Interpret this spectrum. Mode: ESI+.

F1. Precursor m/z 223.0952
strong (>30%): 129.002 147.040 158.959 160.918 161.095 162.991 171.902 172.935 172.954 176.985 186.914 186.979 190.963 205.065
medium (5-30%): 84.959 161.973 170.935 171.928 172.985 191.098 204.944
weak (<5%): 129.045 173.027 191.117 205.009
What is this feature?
Tentative composition C10H16NaO4+. This scan alone may not settle the call. Much of the strong signal is not assigned to this ion. RT = 10.1 min

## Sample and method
Instrument: 6545 Q-TOF LC/MS
Run type: blank
Dataset: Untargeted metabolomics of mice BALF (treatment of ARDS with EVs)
